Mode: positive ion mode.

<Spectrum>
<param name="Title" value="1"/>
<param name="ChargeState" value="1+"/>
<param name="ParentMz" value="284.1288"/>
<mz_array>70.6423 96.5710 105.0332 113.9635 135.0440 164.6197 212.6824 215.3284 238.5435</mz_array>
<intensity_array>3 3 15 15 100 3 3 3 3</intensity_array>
<label>"" "" "C7H5O+ (C10H13NO2 lost)" "" "C8H7O2+ (C9H11NO lost)" "" "" "" ""</label>
</Spectrum>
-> Best ion formula, uncertain: C17H18NO3+. (p = 0.81). Retention time: 6.7 min.

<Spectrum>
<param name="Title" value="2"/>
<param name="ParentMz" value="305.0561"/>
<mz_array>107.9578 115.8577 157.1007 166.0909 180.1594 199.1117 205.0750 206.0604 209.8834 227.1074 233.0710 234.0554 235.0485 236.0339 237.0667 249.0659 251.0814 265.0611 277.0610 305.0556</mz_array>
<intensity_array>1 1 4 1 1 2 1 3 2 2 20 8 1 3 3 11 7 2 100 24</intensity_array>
<label>"" "" "" "" "" "" "" "" "" "" "C15H9N2O+ (C2O3 lost)" "C15H8NO2+ (C2HNO2 lost)" "" "" "" "C15H9N2O2+ (C2O2 lost)" "" "" "C16H9N2O3+ (CO lost)" "C17H9N2O4+ precursor"</label>
</Spectrum>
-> Best ion formula, uncertain: C17H9N2O4+. (p = 0.70). Retention time: 6.8 min.
Possible structures for C17H8N2O4 [M+H]+ (probability): 5,6-dioxobenzo[a]phenazine-9-carboxylic acid, O=C(O)c1ccc2nc3c(nc2c1)C(=O)C(=O)c1ccccc1-3 (13%) | N#Cc1c(-c2nc3ccccc3o2)c(=O)oc2cc(O)ccc12 (4%) | not listed (83%)

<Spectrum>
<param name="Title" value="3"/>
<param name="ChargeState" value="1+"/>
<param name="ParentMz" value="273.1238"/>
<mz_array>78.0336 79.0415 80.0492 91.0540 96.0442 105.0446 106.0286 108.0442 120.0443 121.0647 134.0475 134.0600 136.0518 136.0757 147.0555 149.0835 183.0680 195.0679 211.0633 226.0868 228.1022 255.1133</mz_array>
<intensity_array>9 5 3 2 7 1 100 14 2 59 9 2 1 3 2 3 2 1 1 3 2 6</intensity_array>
<label>"C5H4N+ (C10H13NO3 lost)" "" "" "" "C5H6NO+ (C10H11NO2 lost)" "" "C6H4NO+ (C9H13NO2 lost)" "C6H6NO+ (C9H11NO2 lost)" "" "C8H9O+ (C7H8N2O2 lost)" "" "" "" "" "" "" "" "" "" "" "" "C15H15N2O2+ (H2O lost)"</label>
</Spectrum>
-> Tentatively COc1ccc(C(O)CNC(=O)c2cccnc2)cc1 or a related isomer (C15H16N2O3, [M+H]+). (p = 0.51). Retention time: 6.8 min.
Possible structures for C15H16N2O3 [M+H]+ (probability): COc1ccc(C(O)CNC(=O)c2cccnc2)cc1 (33%) | not listed (67%)

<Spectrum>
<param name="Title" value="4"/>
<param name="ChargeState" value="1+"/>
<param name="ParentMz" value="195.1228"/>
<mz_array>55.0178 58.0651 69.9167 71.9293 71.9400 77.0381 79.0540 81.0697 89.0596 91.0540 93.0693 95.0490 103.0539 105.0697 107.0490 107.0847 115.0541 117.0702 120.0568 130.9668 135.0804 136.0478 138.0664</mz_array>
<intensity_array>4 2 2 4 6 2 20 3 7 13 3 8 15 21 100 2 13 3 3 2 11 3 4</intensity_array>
<label>"" "" "" "" "" "" "C6H7+ (C2H12O5 lost)" "" "C4H9O2+ (C4H10O3 lost)" "C7H7+ (CH12O5 lost)" "" "C6H7O+ (C2H12O4 lost)" "" "C8H9+ (H10O5 lost)" "C7H7O+ (CH12O4 lost)" "" "" "" "" "" "" "" ""</label>
</Spectrum>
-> C8H19O5+; most likely C8H18O5 as [M+H]+. No structure assigned. (p = 0.86). Retention time: 6.7 min.

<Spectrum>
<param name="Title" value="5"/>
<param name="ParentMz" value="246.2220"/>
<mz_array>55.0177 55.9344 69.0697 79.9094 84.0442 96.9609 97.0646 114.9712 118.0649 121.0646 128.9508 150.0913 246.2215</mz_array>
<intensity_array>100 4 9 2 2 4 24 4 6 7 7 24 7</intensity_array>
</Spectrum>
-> Fragments with one fitting formula: 118.0649 C8H8N+, 69.0697 C5H9+. Formula: undetermined. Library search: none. Retention time: 7.1 min.

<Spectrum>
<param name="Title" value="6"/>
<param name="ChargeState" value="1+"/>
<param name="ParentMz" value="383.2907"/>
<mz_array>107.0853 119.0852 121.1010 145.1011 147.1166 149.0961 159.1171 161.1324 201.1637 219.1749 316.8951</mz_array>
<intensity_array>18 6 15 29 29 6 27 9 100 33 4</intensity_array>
<label>"C8H11+" "C9H11+" "C9H13+" "C11H13+" "C11H15+" "C10H13O+" "C12H15+" "C12H17+" "C15H21+ (C6H18N2O4 lost)" "C15H23O+ (C6H16N2O3 lost)" ""</label>
</Spectrum>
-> Best ion formula, uncertain: C21H39N2O4+. (p = 0.69). Retention time: 6.8 min.

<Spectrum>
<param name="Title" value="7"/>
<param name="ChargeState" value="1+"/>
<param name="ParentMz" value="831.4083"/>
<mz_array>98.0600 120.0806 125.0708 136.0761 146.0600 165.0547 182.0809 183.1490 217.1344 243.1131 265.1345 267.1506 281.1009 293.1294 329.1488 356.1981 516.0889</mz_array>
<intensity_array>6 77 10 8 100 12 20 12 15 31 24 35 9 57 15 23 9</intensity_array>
<label>"C5H8NO+" "C8H10N+" "C6H9N2O+" "C8H10NO+" "C9H8NO+" "C9H9O3+" "C9H12NO3+" "C10H19N2O+" "" "C14H15N2O2+" "" "" "C14H17O6+" "" "C18H21N2O4+" "" ""</label>
</Spectrum>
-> Best ion formula, uncertain: C47H55N6O8+. (p = 0.80). Retention time: 7.3 min.

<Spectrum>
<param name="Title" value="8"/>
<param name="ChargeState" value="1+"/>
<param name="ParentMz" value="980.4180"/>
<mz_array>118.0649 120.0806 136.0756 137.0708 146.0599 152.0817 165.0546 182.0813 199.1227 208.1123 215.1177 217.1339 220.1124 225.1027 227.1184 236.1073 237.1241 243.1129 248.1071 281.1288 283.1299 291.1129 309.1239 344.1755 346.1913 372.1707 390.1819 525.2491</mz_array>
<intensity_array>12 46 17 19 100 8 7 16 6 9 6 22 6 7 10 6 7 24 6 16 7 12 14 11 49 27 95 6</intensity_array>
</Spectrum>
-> Fragments with one fitting formula: 152.0817 C7H10N3O+, 137.0708 C7H9N2O+, 136.0756 C8H10NO+, 120.0806 C8H10N+, 118.0649 C8H8N+. Formula: undetermined. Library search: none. Retention time: 6.6 min.

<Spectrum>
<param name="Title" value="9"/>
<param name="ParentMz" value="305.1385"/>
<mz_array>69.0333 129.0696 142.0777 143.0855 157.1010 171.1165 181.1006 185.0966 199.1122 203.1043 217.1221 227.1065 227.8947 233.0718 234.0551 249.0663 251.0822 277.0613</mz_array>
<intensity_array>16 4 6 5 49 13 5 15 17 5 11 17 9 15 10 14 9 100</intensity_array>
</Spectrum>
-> Best ion formula, uncertain: C17H21O5+. Retention time: 6.8 min.

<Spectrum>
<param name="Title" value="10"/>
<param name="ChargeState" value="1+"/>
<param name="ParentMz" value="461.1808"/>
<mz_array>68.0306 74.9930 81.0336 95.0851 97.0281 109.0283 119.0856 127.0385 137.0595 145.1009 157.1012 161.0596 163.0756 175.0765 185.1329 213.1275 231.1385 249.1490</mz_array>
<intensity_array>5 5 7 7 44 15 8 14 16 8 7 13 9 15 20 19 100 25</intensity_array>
<label>"" "" "C5H5O+" "C7H11+" "C5H5O2+" "C6H5O2+" "C9H11+" "C6H7O3+" "C8H9O2+" "C11H13+" "C12H13+" "C10H9O2+" "C10H11O2+" "" "C14H17+" "C15H17O+" "C15H19O2+" "C15H21O3+"</label>
</Spectrum>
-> Best ion formula, uncertain: C24H29O9+. (p = 0.87). Retention time: 6.8 min.

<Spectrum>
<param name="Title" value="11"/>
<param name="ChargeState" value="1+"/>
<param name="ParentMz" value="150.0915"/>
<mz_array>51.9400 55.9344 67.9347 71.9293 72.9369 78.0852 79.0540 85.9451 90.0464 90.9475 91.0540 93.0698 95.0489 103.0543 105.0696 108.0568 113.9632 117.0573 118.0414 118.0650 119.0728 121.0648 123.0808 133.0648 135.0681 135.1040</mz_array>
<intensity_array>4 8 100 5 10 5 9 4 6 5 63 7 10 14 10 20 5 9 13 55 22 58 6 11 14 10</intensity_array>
<label>"" "" "" "" "" "" "C6H7+ (C3H5NO lost)" "" "" "" "C7H7+ (C2H5NO lost)" "C7H9+ (C2H3NO lost)" "C6H7O+ (C3H5N lost)" "C8H7+ (CH5NO lost)" "C8H9+ (CH3NO lost)" "C7H8O+•" "" "" "C8H6O+•" "C8H8N+ (CH4O lost)" "C8H9N+•" "C8H9O+ (CH3N lost)" "C8H11O+ (HCN lost)" "C9H9O+ (NH3 lost)" "C8H9NO+•" ""</label>
</Spectrum>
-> The ion is C9H12NO+. (p = 1.00). Retention time: 7.0 min.

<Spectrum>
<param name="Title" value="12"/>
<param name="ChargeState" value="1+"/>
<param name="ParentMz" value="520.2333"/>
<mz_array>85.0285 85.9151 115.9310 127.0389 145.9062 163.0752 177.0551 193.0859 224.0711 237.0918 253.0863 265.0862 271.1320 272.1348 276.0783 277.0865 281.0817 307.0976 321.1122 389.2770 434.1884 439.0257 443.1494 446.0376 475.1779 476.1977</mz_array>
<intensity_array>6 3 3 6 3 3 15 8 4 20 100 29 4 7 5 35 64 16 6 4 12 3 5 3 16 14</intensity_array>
<label>"C4H5O2+" "" "" "C6H7O3+" "" "" "C10H9O3+" "C11H13O3+" "" "" "C16H13O3+" "C17H13O3+" "" "" "" "C18H13O3+" "" "" "C20H17O4+ (C10H17NO3 lost)" "" "" "" "C27H23O6+ (C3H11NO lost)" "" "" ""</label>
</Spectrum>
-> Best ion formula, uncertain: C30H34NO7+. (p = 0.81). Retention time: 6.7 min.

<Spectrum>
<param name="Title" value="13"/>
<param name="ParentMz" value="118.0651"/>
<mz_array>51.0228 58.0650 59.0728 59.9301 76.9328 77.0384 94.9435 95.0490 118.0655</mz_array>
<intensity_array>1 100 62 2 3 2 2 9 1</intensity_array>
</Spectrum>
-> The ion is C8H8N+. Possibly formed in the source. Retention time: 7.1 min.

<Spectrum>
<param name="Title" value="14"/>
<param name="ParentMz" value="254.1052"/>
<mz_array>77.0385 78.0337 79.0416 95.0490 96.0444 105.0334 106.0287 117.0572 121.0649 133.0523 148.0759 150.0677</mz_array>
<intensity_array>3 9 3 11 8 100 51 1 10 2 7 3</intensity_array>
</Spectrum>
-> Formula candidates: C12H17ClN3O+ (score 0.53, explains 100%); C9H20NO5S+ (score 0.29, explains 100%); C11H17N3O2P+ (score 0.13, explains 100%). If right, neutral C12H16ClN3O, [M+H]+. Assuming C12H17ClN3O+: peaks explained: 148.0759 C9H10NO+, 121.0649 C8H9O+, 106.0287 C6H4NO+, 105.0334 C7H5O+, 96.0444 C5H6NO+, 95.0490 C6H7O+, 78.0337 C5H4N+. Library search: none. Retention time: 7.0 min.

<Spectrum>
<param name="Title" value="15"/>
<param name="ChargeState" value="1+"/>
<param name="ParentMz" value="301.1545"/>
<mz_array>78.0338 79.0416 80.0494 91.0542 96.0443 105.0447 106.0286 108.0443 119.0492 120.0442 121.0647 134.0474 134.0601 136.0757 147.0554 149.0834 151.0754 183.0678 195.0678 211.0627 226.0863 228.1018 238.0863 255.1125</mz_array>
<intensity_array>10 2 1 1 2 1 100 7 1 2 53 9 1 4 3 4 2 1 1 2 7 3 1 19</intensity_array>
<label>"C5H4N+" "" "" "" "" "" "C6H4NO+ (C11H17NO2 lost)" "C6H6NO+ (C11H15NO2 lost)" "" "" "C8H9O+ (C9H12N2O2 lost)" "" "" "" "" "" "" "" "" "" "C14H12NO2+ (C3H9NO lost)" "" "" "C15H15N2O2+ (C2H6O lost)"</label>
</Spectrum>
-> C17H21N2O3+; most likely C17H20N2O3 as [M+H]+. No structure assigned. (p = 0.90). Retention time: 6.7 min.

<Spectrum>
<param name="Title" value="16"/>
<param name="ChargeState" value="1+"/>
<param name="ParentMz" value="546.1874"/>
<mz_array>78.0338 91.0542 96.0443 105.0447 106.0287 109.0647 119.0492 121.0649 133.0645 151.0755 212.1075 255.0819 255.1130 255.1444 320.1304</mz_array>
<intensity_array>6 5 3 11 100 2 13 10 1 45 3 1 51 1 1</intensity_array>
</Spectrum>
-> Fragments with one fitting formula: 151.0755 C9H11O2+, 121.0649 C8H9O+, 105.0447 C6H5N2+, 91.0542 C7H7+, 78.0338 C5H4N+. Formula candidates: C29H28N3O8+ (score 0.23, explains 100%). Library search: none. Retention time: 7.0 min.

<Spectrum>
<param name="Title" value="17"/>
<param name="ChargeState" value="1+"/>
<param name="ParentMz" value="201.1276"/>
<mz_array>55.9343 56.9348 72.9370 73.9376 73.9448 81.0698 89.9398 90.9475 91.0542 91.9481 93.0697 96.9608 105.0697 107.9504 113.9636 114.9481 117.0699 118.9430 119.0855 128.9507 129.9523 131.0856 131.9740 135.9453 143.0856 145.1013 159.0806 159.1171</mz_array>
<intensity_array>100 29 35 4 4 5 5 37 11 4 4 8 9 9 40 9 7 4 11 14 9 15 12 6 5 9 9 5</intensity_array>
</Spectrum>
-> Reads as inorganic or metal-containing ion. (p = 0.80). Retention time: 7.3 min.

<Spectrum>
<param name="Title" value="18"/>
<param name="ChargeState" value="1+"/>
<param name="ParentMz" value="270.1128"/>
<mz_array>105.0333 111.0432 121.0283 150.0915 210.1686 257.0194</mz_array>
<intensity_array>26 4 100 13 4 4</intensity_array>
<label>"C7H5O+ (C9H11NO2 lost)" "C6H7O2+ (C10H9NO lost)" "C7H5O2+ (C9H11NO lost)" "C9H12NO+ (C7H4O2 lost)" "" ""</label>
</Spectrum>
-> C16H16NO3+; most likely C16H15NO3 as [M+H]+. No structure assigned. (p = 0.74). Retention time: 6.9 min.
Possible structures for C16H15NO3 [M+H]+ (probability): ethyl 4-benzamidobenzoate, CCOC(=O)c1ccc(NC(=O)c2ccccc2)cc1 (20%) | 3-(4-ethoxyphenyl)-2H-1,3-benzoxazin-4-one, CCOc1ccc(N2COc3ccccc3C2=O)cc1 (3%) | 2-(4-ethoxyphenyl)-2,3-dihydro-1,3-benzoxazin-4-one, CCOc1ccc(C2NC(=O)c3ccccc3O2)cc1 (3%) | not listed (74%)

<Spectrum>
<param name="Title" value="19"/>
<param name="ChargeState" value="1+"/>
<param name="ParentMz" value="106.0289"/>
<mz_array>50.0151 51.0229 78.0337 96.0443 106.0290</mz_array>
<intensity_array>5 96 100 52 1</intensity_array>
<label>"" "C4H3+ (C2HNO lost)" "C5H4N+ (CO lost)" "" "C6H4NO+ precursor"</label>
</Spectrum>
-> C6H4NO+; most likely C6H3NO as [M+H]+. No structure assigned. (p = 0.83). Retention time: 6.8 min.

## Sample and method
Organism: Piper
Acquired on: Orbitrap ID-X
Preparation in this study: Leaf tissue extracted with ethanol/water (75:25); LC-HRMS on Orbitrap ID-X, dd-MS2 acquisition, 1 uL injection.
This injection: method: LC-HRMS Orbitrap ID-X, dd-MS2, 1 uL injection; extract: ethanol/water 75:25; material: leaf
Title: Piper Plants LC-HRMS Screening
Tags: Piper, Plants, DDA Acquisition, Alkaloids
